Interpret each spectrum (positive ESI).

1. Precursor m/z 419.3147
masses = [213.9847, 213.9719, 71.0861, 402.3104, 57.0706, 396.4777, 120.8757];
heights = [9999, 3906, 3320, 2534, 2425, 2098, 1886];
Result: Ion formula probably C26H43O4+. Some main peaks are unassigned, so the spectrum may be mixed. Eluted at 25.2 min. Collision energy 30.

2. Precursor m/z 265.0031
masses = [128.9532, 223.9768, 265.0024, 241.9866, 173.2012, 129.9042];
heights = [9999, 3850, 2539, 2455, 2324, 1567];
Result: Reads as inorganic or metal-containing ion. The spectrum may be mixed. Eluted at 25.2 min. Collision energy 30.

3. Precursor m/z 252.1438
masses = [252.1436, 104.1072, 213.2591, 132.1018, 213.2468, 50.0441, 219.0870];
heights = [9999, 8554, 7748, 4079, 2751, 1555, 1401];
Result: Low-mass fragments fit 132.1018 C6H14NO2+, 104.1072 C5H14NO+. Often a marker: 104.1072 (choline); isomers are possible. Formula: undetermined. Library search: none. Eluted at 25.2 min. Collision energy 30.

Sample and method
MS platform: Thermo Q Exactive HF-X Orbitrap
Preparation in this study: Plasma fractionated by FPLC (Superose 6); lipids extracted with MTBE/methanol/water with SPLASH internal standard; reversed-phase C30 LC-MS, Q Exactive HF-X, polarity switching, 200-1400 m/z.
Run type: pooled QC
Method: reversed phase C30, polarity switching
This injection: material: Blood (plasma); chromatography: Reversed phase; Thermo Accucore C30 (150 x 2.1 mm, 2.6 µm); sample source: Plasma VLDL Fraction
Project: Lipidomics characterization from plasma VLDL fractions isolated from human PNPLA3 wild type and human PNPLA3(I148M) knock in mice.
Repository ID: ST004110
